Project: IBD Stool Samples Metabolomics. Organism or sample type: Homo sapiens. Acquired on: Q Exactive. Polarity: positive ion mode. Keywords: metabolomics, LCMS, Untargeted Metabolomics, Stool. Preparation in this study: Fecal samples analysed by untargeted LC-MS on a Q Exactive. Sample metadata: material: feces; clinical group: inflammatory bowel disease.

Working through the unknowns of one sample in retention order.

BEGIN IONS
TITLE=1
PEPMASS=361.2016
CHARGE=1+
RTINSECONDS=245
79.0546 9 C6H7+
90.9767 100
95.0857 26 C7H11+
97.0650 16 C6H9O+
133.1015 20 C10H13+
158.9644 52
177.0916 15 C11H13O2+
201.0914 9 C13H13O2+
205.0864 19 C12H13O3+
223.0971 21 C12H15O4+
226.9518 17
239.1074 9
247.0966 13 C14H15O4+
261.1120 11 C15H17O4+
287.1280 12 C17H19O4+
325.1800 17 C21H25O3+
343.1910 64 C21H27O4+
344.1939 11
END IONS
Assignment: Ion formula probably C21H29O5+. Estimated probability 0.60.
Chance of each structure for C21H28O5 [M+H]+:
- C=C(C)C1(C)CCC(C)(O)C2Oc3cc(CCC)c(C(=O)O)c(O)c3C21: 6%
- C=C(C)C1CCC(C)(O)C2Oc3cc(CCCC)c(C(=O)O)c(O)c3C12: 4%
- other: 90%

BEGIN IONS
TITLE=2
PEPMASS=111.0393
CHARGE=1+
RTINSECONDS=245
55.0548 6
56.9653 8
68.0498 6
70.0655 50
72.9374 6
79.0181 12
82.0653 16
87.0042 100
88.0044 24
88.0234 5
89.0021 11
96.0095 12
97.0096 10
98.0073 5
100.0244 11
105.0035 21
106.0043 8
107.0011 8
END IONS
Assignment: No confident match or formula.

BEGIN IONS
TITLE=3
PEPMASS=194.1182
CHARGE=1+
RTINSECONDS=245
58.0657 18 C3H8N+
89.0599 78
107.0857 16 C8H11+
113.9638 11
121.1015 12 C9H13+
126.9723 20
130.0171 18
131.9513 16
133.0864 25
135.0444 44 C8H7O2+
135.1172 68 C10H15+
149.0602 25 C9H9O2+
149.9616 24
152.1073 15 C9H14NO+
154.1229 35
172.9780 18
177.1638 25
194.1182 100 C11H16NO2+ precursor
END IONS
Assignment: Ion formula probably C11H16NO2+. This scan alone may not settle the call. Estimated probability 0.80.

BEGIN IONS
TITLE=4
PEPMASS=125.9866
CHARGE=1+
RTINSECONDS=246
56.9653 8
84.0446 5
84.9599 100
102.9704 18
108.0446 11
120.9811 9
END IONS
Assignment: Reads as calcium adduct ion (CaC3H4NO2+). Estimated probability 0.65.

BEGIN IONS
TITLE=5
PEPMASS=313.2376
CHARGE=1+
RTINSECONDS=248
57.0704 23 C4H9+
71.0860 17 C5H11+
79.0545 19 C6H7+
81.0702 31 C6H9+
85.1013 63 C6H13+
93.0700 27 C7H9+
95.0856 28 C7H11+
97.1012 17 C7H13+
99.0804 21 C6H11O+
109.1014 23 C8H13+
113.0961 70 C7H13O+
141.1282 17 C9H17O+
155.1071 20 C9H15O2+
254.0573 20
277.2167 32 C18H29O2+
282.0526 100
295.2273 41 C18H31O3+
300.0632 35
END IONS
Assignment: Composition C18H33O4+; not identified further. Estimated probability 0.99.

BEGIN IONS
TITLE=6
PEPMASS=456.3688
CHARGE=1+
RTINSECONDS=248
95.0856 10 C7H11+
111.0806 11 C7H11O+
119.0858 9 C9H11+
121.1015 9 C9H13+
129.0913 35 C7H13O2+
145.1016 11 C11H13+
147.1171 9 C11H15+
159.1169 9 C12H15+
213.1643 9 C16H21+
227.1797 9 C17H23+
253.1951 11
323.2732 11 C24H35+
349.2896 16
367.3000 20 C26H39O+
385.3103 100 C26H41O2+
386.3135 29
403.3212 32 C26H43O3+
404.3243 11
END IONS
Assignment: Tentatively CC(O)C(O)CCC(C)C1CCC2C3C(O)CC4CC(O)CCC4(C)C3CC(O)C12C or a related isomer (C26H46O5, [M+NH4]+). Class: Steroids and steroid derivatives. Estimated probability 0.52.
Chance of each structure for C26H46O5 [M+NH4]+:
- CC(O)C(O)CCC(C)C1CCC2C3C(O)CC4CC(O)CCC4(C)C3CC(O)C12C: 22%
- CC(CCC(O)CCO)C1CCC2C3C(O)CC4CC(O)CCC4(C)C3CC(O)C12C: 13%
- other: 65%

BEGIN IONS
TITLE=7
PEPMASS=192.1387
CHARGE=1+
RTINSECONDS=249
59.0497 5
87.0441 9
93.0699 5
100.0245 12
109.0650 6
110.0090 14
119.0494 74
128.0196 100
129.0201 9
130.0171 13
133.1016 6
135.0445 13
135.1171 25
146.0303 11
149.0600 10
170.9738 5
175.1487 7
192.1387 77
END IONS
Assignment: Ion formula probably C12H18NO+.

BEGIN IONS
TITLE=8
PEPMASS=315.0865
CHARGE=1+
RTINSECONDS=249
50.0697 3
51.0273 3
72.0812 5
81.0701 5 C6H9+
90.9767 5
91.8893 5
95.0859 4
121.1020 5
131.9639 4
168.0903 4
254.0572 7 C15H10O4+•
282.0523 33 C16H10O5+•
283.0568 6
299.1497 4
300.0633 17 C16H12O6+•
303.9749 4
315.0866 100 C17H15O6+ precursor
END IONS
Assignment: Ion C17H15O6+, likely [M+H]+ of C17H14O6; structure open. Estimated probability 0.77.

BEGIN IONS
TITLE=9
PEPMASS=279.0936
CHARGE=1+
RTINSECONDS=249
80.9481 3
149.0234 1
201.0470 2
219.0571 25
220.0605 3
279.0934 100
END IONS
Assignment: Ion formula probably C18H16OP+.

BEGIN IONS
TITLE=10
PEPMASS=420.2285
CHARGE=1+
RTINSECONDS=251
130.0656 32 C9H8N+
166.0865 66 C9H12NO2+
167.0900 6
180.1022 19 C10H14NO2+
291.1707 15 C16H23N2O3+
295.1444 100 C18H19N2O2+
296.1477 21
303.1707 8 C17H23N2O3+
END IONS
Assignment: Ion formula probably C25H30N3O3+. Estimated probability 0.61.

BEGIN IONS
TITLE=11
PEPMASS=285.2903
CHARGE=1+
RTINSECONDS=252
80.9051 5
80.9481 26
80.9500 4
82.9452 10
90.9768 5
95.0856 5 C7H11+
97.0648 4 C6H9O+
107.0861 4 C8H11+
238.1111 5
240.2325 100 C15H30NO+
241.2356 19
285.2902 77 C17H37N2O+ precursor
END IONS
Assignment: Tentatively N-[3-(Dimethylamino)propyl]dodecanamide, CCCCCCCCCCCC(=O)NCCCN(C)C or a related isomer (C17H36N2O, [M+H]+). Estimated probability 0.66.
Chance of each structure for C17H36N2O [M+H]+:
- N-[3-(Dimethylamino)propyl]dodecanamide, CCCCCCCCCCCC(=O)NCCCN(C)C: 66%
- other: 34%

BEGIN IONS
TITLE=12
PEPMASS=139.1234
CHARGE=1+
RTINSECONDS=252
56.9653 3
70.0655 6 C4H8N+
72.0811 2 C4H10N+
74.0967 14 C4H12N+
81.0337 1
97.0762 5 C5H9N2+
98.0602 1
98.0966 7 C6H12N+
111.0919 5 C6H11N2+
111.9686 2
113.9639 3
116.9721 3
121.0400 3
122.0603 2
124.1124 2
126.0553 2
131.9746 1
139.1234 100 C8H15N2+ precursor
END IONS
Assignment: Ion formula probably C8H15N2+. This spectrum alone may not be enough to confirm it. Estimated probability 0.73.

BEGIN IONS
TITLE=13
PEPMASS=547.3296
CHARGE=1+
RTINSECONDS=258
51.0768 4
90.9768 6
124.0760 8 C7H10NO+
134.0969 21 C9H12N+
165.1071 6
180.1023 100 C10H14NO2+
181.1061 9
217.0529 6
257.1653 21 C16H21N2O+
303.1703 29 C17H23N2O3+
380.2503 6
436.0886 5
440.4402 5
456.1046 5
END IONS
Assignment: Ion formula probably C32H43N4O4+. Estimated probability 0.58.

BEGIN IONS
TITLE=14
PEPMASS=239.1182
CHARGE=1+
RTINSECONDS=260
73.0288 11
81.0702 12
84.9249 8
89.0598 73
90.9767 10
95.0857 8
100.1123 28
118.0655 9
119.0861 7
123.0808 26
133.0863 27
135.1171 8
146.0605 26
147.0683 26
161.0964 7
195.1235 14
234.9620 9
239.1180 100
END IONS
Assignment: Ion formula probably C15H15N2O+. This scan alone may not settle the call.

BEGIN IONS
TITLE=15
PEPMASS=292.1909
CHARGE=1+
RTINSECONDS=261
69.0703 9 C5H9+
81.0701 6 C6H9+
93.0700 5 C7H9+
95.0857 5 C7H11+
97.0650 5 C6H9O+
107.0857 5 C8H11+
109.1015 5 C8H13+
114.0916 11 C6H12NO+
123.0443 100 C7H7O2+
124.0478 6
135.1172 21 C10H15+
153.1277 26 C10H17O+
170.1541 41 C10H20NO+
182.1544 6 C11H20NO+
292.1909 5 C17H26NO3+ precursor
END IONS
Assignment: Tentatively N-[(3,4-dihydroxyphenyl)methyl]-8-methylnon-6-enamide, CC(C)C=CCCCCC(=O)NCc1ccc(O)c(O)c1 (C17H25NO3, [M+H]+). Estimated probability 0.61.
Chance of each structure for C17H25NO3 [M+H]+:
- N-[(3,4-dihydroxyphenyl)methyl]-8-methylnon-6-enamide, CC(C)C=CCCCCC(=O)NCc1ccc(O)c(O)c1: 61%
- other: 39%
